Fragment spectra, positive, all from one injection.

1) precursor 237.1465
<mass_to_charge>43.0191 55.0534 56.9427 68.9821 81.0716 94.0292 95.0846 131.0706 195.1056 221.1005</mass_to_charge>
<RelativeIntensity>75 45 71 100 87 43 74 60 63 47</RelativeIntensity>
Tentative composition C12H22NaO3+. This spectrum alone may not be enough to confirm it. Much of the strong signal is not assigned to this ion.

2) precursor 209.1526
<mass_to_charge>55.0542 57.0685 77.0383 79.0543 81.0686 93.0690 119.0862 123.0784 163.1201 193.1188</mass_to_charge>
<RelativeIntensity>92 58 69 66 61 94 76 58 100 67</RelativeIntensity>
The ion is C13H21O2+.

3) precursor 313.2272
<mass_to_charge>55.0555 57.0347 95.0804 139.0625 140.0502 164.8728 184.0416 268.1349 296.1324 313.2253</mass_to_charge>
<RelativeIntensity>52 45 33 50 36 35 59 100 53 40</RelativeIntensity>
Formula: undetermined. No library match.

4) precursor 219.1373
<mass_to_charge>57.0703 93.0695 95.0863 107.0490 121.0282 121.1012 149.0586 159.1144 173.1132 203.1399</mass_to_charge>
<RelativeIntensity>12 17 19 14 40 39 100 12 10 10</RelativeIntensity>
Tentative composition C14H19O2+.
Annotated peaks: m/z 57.0703 C4H9+ loss of C10H10O2; m/z 93.0695 C7H9+ loss of C7H10O2; m/z 95.0863 C7H11+ loss of C7H8O2; m/z 107.0490 C7H7O+ loss of C7H12O; m/z 121.0282 C7H5O2+ loss of C7H14; m/z 121.1012 C9H13+ loss of C5H6O2; m/z 149.0586 C9H9O2+ loss of C5H10

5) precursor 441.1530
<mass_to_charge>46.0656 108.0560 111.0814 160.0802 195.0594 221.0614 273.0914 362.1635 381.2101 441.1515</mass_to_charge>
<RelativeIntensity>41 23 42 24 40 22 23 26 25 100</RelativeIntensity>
Low-mass fragments fit 46.0656 C2H8N+. Formula: undetermined. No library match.

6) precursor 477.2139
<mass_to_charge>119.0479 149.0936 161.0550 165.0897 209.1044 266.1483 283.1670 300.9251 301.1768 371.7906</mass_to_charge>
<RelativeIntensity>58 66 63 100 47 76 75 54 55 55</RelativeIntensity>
Formula: undetermined. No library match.

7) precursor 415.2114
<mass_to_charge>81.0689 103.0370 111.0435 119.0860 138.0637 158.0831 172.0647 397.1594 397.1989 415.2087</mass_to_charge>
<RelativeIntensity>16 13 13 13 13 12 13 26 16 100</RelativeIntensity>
Low-mass fragments fit 119.0860 C9H11+. Formula: undetermined. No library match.

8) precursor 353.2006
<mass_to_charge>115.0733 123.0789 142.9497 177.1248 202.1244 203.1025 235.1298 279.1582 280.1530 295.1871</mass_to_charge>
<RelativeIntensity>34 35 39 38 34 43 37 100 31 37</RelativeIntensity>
Formula: undetermined. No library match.

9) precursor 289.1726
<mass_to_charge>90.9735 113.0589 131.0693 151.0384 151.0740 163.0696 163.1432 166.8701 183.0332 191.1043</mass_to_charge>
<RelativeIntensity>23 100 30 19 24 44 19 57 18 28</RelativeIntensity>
Low-mass fragments fit 163.1432 C7H19N2O2+. Formula: undetermined. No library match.

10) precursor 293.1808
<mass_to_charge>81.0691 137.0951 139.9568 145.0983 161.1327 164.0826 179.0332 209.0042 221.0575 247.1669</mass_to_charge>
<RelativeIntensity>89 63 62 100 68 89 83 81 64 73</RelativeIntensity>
Low-mass fragments fit 81.0691 C6H9+. Formula: undetermined. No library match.

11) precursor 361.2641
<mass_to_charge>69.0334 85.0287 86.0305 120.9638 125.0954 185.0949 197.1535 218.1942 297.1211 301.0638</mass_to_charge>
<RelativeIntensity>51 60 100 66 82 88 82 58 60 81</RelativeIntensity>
Low-mass fragments fit 85.0287 C4H5O2+, 69.0334 C4H5O+. Formula: undetermined. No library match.

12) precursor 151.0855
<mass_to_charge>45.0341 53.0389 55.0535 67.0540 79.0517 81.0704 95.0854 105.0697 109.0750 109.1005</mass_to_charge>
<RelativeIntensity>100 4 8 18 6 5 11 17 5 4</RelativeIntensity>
Low-mass fragments fit 105.0697 C8H9+, 95.0854 C7H11+, 67.0540 C5H7+, 55.0535 C4H7+, 45.0341 C2H5O+. Formula: undetermined. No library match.

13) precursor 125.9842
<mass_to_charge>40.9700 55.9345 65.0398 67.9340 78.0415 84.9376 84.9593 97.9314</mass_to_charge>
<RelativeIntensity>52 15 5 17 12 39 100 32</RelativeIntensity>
Likely inorganic or metal-containing ion.

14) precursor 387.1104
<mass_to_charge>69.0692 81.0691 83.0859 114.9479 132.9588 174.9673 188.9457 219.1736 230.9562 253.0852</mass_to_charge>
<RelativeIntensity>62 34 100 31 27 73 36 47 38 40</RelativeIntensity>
Low-mass fragments fit 83.0859 C6H11+, 81.0691 C6H9+, 69.0692 C5H9+. Formula: undetermined. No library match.

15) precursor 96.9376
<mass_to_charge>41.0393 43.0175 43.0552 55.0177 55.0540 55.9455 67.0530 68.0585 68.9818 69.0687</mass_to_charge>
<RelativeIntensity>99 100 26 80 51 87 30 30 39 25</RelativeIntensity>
Formula: undetermined. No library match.

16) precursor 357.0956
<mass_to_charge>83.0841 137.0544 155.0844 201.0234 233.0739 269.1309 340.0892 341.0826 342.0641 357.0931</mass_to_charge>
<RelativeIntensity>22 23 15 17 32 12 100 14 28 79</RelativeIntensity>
Formula: undetermined. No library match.

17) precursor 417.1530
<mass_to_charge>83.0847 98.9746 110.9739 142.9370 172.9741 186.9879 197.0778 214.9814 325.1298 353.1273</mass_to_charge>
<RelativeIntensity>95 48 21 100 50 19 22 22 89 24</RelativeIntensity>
Low-mass fragments fit 83.0847 C6H11+. Formula: undetermined. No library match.

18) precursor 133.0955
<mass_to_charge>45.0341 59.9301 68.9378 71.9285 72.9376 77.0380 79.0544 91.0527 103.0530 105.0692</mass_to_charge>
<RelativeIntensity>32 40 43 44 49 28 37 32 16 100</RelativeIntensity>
Formula: undetermined. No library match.

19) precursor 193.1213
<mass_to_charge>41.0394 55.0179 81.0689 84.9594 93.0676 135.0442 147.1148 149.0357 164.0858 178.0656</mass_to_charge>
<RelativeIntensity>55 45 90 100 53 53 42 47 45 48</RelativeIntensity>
Tentative composition C12H17O2+. Much of the strong signal is not assigned to this ion.

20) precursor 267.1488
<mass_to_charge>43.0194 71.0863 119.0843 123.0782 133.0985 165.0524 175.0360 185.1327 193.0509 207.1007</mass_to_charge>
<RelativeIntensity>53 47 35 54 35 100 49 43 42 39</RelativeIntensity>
Low-mass fragments fit 71.0863 C5H11+. Formula: undetermined. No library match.

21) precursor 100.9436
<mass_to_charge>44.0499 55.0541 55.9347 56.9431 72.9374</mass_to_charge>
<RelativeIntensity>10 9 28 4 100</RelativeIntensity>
Formula: undetermined. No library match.

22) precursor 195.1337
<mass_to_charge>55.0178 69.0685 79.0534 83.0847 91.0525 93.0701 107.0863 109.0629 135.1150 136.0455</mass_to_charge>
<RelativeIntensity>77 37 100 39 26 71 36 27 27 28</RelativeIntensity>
Low-mass fragments fit 83.0847 C6H11+. Formula candidates: C7H19N2O4+ 0.26. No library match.

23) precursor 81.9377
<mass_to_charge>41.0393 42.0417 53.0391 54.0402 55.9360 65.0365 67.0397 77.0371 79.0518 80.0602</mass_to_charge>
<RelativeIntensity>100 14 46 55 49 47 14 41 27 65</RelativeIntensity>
Formula: undetermined. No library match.

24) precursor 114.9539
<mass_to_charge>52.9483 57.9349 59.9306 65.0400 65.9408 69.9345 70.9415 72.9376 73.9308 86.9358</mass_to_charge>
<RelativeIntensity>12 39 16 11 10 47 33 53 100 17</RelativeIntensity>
Likely inorganic or metal-containing ion.

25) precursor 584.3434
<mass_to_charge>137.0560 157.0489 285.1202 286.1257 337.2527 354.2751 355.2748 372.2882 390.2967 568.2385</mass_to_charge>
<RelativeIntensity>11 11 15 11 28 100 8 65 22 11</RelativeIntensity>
Tentative composition C30H50NO10+.
Annotated peaks: m/z 157.0489 C7H9O4+; m/z 285.1202 C13H19NO6+•; m/z 372.2882 C24H38NO2+

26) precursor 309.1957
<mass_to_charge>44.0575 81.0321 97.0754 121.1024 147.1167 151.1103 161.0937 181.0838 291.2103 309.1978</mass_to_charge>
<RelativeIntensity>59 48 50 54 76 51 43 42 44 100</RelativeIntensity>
Low-mass fragments fit 147.1167 C11H15+, 97.0754 C5H9N2+. Formula: undetermined. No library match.

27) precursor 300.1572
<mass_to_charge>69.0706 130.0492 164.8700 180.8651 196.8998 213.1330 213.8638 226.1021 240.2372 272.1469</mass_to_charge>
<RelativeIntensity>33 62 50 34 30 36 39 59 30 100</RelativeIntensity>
Low-mass fragments fit 130.0492 C5H8NO3+, 69.0706 C5H9+. Formula: undetermined. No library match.

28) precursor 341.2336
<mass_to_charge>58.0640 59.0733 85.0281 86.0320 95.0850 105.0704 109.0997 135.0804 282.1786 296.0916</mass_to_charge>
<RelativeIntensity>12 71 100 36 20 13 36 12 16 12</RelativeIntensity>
Low-mass fragments fit 135.0804 C9H11O+, 105.0704 C8H9+, 95.0850 C7H11+, 85.0281 C4H5O2+. Formula: undetermined. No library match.

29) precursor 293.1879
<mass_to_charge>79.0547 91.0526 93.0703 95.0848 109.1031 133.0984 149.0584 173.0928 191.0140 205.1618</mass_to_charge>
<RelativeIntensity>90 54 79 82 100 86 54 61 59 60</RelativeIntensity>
Low-mass fragments fit 95.0848 C7H11+, 93.0703 C7H9+, 79.0547 C6H7+. Formula: undetermined. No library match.

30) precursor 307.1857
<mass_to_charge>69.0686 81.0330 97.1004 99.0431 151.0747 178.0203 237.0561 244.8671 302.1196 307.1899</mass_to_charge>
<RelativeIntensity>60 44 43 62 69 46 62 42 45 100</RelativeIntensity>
Low-mass fragments fit 97.1004 C7H13+. Formula: undetermined. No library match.

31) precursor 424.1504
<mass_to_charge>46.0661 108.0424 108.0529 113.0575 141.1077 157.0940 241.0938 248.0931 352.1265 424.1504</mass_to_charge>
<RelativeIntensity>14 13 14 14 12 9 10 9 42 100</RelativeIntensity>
Formula: undetermined. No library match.

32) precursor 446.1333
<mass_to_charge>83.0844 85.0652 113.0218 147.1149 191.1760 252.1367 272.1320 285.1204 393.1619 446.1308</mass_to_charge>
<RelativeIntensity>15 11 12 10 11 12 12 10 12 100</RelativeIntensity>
Low-mass fragments fit 85.0652 C5H9O+. Formula: undetermined. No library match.

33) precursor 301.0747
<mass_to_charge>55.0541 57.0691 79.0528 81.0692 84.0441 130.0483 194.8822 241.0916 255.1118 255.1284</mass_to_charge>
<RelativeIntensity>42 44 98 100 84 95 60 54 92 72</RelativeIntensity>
Low-mass fragments fit 84.0441 C4H6NO+, 81.0692 C6H9+, 57.0691 C4H9+, 55.0541 C4H7+. Formula: undetermined. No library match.

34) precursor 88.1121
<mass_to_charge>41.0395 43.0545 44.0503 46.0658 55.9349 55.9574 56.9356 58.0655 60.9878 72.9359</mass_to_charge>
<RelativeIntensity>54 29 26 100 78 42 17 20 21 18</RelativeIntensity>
Tentative composition C5H14N+. This scan alone may not settle the call.

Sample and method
Sample origin: Homo sapiens
MS platform: 6545 Q-TOF LC/MS
Title: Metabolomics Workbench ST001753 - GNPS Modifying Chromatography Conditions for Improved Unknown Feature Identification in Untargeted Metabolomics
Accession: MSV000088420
